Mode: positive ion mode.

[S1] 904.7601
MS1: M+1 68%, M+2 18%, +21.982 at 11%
275.2022	6	C18H27O2+
277.2165	5	C18H29O2+
313.2167	4
313.2760	4
314.2896	4
335.2544	14
390.3319	5
409.3545	4
451.3769	3
575.5020	12	C37H67O4+
589.4777	6	C37H65O5+
590.5013	22	C33H68NO7+
595.4671	24
596.4711	20
614.4803	4
727.5860	4
850.7153	4	C51H96NO8+ (loss of C4H6)
851.7090	100	C55H95O6+ (loss of 2 H2O + NH3)
852.7097	54	C54H94NO6+ (loss of CH8O2)
852.8627	7
853.7075	13
853.7601	4
ID: Best ion formula, uncertain: C55H102NO8+. Retention 5.2 min. Collision energy 20.

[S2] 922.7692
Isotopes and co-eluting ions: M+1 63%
261.2206	38	C18H29O+
280.2357	40
313.2800	25
317.2449	17	C21H33O2+
353.2718	17
369.2551	35	C28H33+
573.4882	100	C37H65O4+
574.5028	61	C33H68NO6+
575.5082	37	C37H67O4+
576.4971	20	C36H66NO4+
591.4916	38
591.5157	20	C34H71O7+
613.4803	75
614.4791	19
614.5049	24
615.5005	16
631.5045	32
851.7349	18	C52H99O8+ (loss of C3H5NO)
869.7079	20
869.7305	48
870.6969	45
871.7396	74
ID: Composition C55H104NO9+; not identified further. Class: Glycerolipids. A better scan would help confirm this. Retention 5.0 min. Collision energy 20.

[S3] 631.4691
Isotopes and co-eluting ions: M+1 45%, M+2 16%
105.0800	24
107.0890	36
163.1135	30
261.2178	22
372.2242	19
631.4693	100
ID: Composition C37H68KO5+; not identified further. This ion alone may not settle the call. Retention 5.3 min. Collision energy 20.

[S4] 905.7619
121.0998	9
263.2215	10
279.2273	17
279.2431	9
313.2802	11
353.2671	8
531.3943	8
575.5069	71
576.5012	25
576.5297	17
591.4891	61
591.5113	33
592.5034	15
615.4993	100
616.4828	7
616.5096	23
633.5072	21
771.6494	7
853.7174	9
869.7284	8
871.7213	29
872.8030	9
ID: Best ion formula, uncertain: C55H102NO8+. The selected precursor is its M+1 isotope peak. Retention 6.3 min. Collision energy 20.

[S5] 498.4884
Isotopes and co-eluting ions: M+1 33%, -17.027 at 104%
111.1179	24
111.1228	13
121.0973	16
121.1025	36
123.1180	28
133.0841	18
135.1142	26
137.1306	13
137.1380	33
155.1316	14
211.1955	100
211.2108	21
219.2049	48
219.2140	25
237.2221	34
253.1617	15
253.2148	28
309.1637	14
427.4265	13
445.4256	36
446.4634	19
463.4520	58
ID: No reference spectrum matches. Formula: undetermined. Losses from the precursor: H2O + NH3 to 463.4520. Low-mass fragments fit 123.1180 C9H15+, 121.1025 C9H13+, 111.1179 C8H15+. Retention 4.7 min. Collision energy 20.

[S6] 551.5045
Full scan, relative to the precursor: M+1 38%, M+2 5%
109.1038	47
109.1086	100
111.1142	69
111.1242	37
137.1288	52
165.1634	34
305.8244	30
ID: Best ion formula, uncertain: C35H67O4+. A better scan would help confirm this. Some main peaks are unassigned, so the spectrum may be mixed. Retention 5.6 min. Collision energy 20.

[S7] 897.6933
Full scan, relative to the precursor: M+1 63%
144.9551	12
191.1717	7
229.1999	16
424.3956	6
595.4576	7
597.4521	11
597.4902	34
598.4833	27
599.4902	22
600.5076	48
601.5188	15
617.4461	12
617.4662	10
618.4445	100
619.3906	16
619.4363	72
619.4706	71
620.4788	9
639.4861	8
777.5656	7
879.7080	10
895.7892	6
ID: Composition C57H94NaO6+; not identified further. Class: Glycerolipids. This ion alone may not settle the call. Retention 7.7 min. Collision energy 20.

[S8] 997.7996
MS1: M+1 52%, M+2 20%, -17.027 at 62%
239.2363	3
282.2731	2
306.2758	38
307.2769	9
308.2522	2
308.2939	82	C20H38NO+
309.2883	6	C19H37N2O+
309.3019	10
575.3707	3
575.5023	100
576.4981	52	C36H66NO4+
577.5150	56
578.5204	18
578.5481	4
601.5159	3
602.5170	3
981.7562	3
982.7814	2
ID: Best ion formula, uncertain: C57H110N2O9P+. This ion alone may not settle the call. Retention 6.2 min. Collision energy 20.

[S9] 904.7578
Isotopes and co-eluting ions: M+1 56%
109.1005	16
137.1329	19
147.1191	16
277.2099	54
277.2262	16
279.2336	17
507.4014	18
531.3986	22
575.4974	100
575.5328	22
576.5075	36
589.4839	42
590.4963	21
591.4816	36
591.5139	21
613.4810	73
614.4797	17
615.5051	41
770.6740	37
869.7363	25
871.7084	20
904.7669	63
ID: Best ion formula, uncertain: C55H102NO8+. Retention 6.3 min. Collision energy 20.

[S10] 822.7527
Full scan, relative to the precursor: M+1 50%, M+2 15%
123.1191	7
135.1203	4
137.1322	10	C10H17+
239.2438	4
265.2528	7	C18H33O+
313.2747	4	C19H37O3+
454.1816	12
523.4775	61
524.4648	22	C32H62NO4+
525.4791	6
549.3838	5
549.4861	100	C35H65O4+
550.4864	48	C34H64NO4+
551.5140	27
552.4927	12
552.5204	4
553.5042	4
577.5122	43
577.5481	9
578.5557	6	C37H72NO3+
579.5153	8
805.4271	5
ID: Composition C51H100NO6+; not identified further. Class: Glycerolipids. A better scan would help confirm this. Retention 8.7 min. Collision energy 20.

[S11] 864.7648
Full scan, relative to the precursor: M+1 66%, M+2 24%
163.1082	3
164.1499	5
239.2431	4
243.2089	8	C18H27+
243.2239	7
261.2082	4
261.2261	4
279.2263	22
280.2455	4
551.5029	66	C35H67O4+
551.5256	24
552.5156	30
571.4725	5
573.4840	6
574.4926	5
591.4965	100	C37H67O5+
591.7183	8
592.4820	20
592.5096	32
847.7324	4
848.7596	3
864.7686	6	C53H102NO7+ precursor
ID: Best ion formula, uncertain: C53H102NO7+. Retention 7.6 min. Collision energy 20.

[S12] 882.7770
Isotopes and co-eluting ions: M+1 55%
261.2155	6
261.2287	6
279.2275	31
279.2409	13
313.2562	7
313.2773	20
353.2781	7
491.3968	8	C27H55O7+
551.4386	17
551.4694	12	C34H63O5+
551.5032	69	C35H67O4+
552.5081	27
553.5166	8	C35H69O4+
573.4902	7
591.4964	100
592.4867	19
592.5084	31
593.4838	7
609.4966	49
610.5215	7
847.7227	18
848.7410	8	C52H98NO7+ (loss of CH6O)
ID: Best ion formula, uncertain: C53H104NO8+. Retention 6.6 min. Collision energy 20.

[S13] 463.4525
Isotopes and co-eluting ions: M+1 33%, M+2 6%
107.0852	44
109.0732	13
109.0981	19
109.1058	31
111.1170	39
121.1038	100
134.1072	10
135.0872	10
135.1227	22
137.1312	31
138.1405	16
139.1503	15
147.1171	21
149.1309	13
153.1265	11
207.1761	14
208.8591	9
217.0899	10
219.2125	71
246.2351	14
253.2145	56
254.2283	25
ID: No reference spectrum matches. Formula: undetermined. Low-mass fragments fit 147.1171 C11H15+, 111.1170 C8H15+, 107.0852 C8H11+. Retention 4.9 min. Collision energy 20.

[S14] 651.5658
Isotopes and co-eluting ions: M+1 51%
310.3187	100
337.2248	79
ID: Composition C39H75N2O5+; not identified further. This ion alone may not settle the call. Some main peaks are unassigned, so the spectrum may be mixed. Retention 5.3 min. Collision energy 20.

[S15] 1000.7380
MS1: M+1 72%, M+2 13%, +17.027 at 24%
261.2202	4
304.2612	11
306.2799	100	C20H36NO+
307.2869	25
317.2451	4	C21H33O2+
318.2543	3
597.4882	59
597.6169	8	C39H81O3+
598.4949	21
599.4861	4
599.5185	4
ID: Best ion formula, uncertain: C59H103NO9P+. Retention 4.5 min. Collision energy 20.
Ranked candidates for C59H102NO9P [M+H]+: CCC=CCC=CCC=CCCCCCCCC(=O)OC(COC(=O)CCCCCCCC=CCC=CCCCCC)COP(=O)(O)OCCNC(=O)CCCCCCCC=CCC=CCCCCC 0.12; none of these 0.88

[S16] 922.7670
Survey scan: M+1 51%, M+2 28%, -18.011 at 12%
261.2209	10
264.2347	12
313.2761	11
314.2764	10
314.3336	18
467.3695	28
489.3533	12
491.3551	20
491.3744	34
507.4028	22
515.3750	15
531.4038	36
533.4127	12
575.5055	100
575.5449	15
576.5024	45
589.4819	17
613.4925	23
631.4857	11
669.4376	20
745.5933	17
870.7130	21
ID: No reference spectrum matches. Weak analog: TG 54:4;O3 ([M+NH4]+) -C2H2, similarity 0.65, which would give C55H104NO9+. Formula: undetermined. Retention 5.6 min. Collision energy 20.

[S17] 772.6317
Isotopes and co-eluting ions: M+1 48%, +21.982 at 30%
252.2704	4	C17H34N+
264.2707	5	C18H34N+
282.2791	13	C18H36NO+
283.2813	5
313.2677	16
313.2824	11
328.3220	8	C20H42NO2+
339.2627	17
339.2847	9
339.3003	19
574.5472	8
577.5384	16	C41H69O+ (loss of C3H17NO8)
578.5301	6
592.5645	100	C38H74NO3+ (loss of C6H12O6)
593.5515	14	C38H73O4+ (loss of C6H13NO5)
593.5854	30	C39H77O3+ (loss of C5H9NO6)
594.5651	9	C41H72NO+ (loss of C3H14O8)
610.5499	11
610.5848	65
611.5690	21
611.5948	10	C39H79O4+ (loss of C5H7NO5)
612.5959	5	C38H78NO4+ (loss of C6H8O5)
ID: Probably HexCer 38:1;O3, C44H85NO9, as [M+H]+. Retention 4.8 min. Collision energy 20.

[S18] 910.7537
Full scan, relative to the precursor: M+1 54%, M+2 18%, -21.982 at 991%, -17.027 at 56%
109.0992	8
133.0931	37
259.2113	7
277.2233	14
371.2852	16
556.4230	12
596.4807	10
597.4904	22
598.5102	9
599.5031	66
600.5200	15	C35H70NO6+
613.2317	6
613.4839	100
614.4669	16
614.4890	42
615.4889	31
615.5176	11	C36H71O7+
616.5126	12	C35H70NO7+
875.7205	23
876.7105	8
893.7408	13
894.7299	10
ID: Best ion formula, uncertain: C55H101NNaO7+. This ion alone may not settle the call. Retention 6.9 min. Collision energy 20.

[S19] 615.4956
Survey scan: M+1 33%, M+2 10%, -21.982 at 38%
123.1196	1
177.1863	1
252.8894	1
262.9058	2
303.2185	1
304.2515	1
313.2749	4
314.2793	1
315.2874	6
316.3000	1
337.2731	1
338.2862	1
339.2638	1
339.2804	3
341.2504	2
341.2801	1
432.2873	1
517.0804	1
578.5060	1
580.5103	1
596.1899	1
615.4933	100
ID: Composition C37H68NaO5+; not identified further. This ion alone may not settle the call. Retention 5.3 min. Collision energy 20.

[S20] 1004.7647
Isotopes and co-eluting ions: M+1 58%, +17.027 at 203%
263.1087	20	C18H15O2+
263.2442	3
306.2770	100	C20H36NO+
307.2849	35
308.2914	73
309.3008	8
451.6611	2
525.4679	10
599.4946	67
600.4979	25
601.4415	3
601.4792	16
601.5127	64
601.5379	27
602.5198	20
603.5184	3
603.5414	2
1002.6777	13
ID: Ion C59H107NO9P+, likely [M+H]+ of C59H106NO9P; structure open. Class: Glycerophospholipids. Retention 6.0 min. Collision energy 20.
Ranked candidates for C59H106NO9P [M+H]+: CCCCCC=CCC=CCCCCCCCC(=O)NCCOP(=O)(O)OCC(COC(=O)CCCCCCCC=CCCCCCCCC)OC(=O)CCCCCCCC=CCC=CCCCCC 0.30; none of these 0.70

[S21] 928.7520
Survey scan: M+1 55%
119.0923	5
173.1360	4
221.2199	11
297.2143	4
337.2624	5
503.3932	4
521.4424	10	C29H61O7+
540.4513	4
595.4683	25	C39H63O4+
596.4720	5
599.5041	10	C39H67O4+
613.4803	8	C39H65O5+
763.5873	6
764.6038	4	C45H82NO8+ (loss of C12H20)
779.6190	4
793.6327	4
874.6741	6
874.7063	5
875.7128	100	C57H95O6+ (loss of 2 H2O + NH3)
876.7094	48	C56H94NO6+ (loss of CH8O2)
876.7596	16
877.7214	18
ID: Best ion formula, uncertain: C57H102NO8+. Retention 5.0 min. Collision energy 20.

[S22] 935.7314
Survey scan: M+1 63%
162.1465	1
196.9533	1
319.2559	1
337.2312	6
337.2431	3
337.2677	1
338.2391	1
339.2815	1
519.4144	1	C34H56NaO2+
600.4971	1
600.5300	1
601.4808	1
602.5309	1
617.5098	1
617.5479	1
655.4583	3
655.4988	10	C41H67O6+
656.5106	5
657.4796	1
898.7708	1
918.1517	1
935.7268	100	C57H100NaO8+ precursor
ID: Best ion formula, uncertain: C57H100NaO8+. Retention 6.1 min. Collision energy 20.

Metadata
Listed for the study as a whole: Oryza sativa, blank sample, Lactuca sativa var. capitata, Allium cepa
MS platform: Waters Xevo G2 Q-Tof
This injection: organism: Hordeum vulgare; tissue: seed; cultivar: Rokujo oomugi
Project: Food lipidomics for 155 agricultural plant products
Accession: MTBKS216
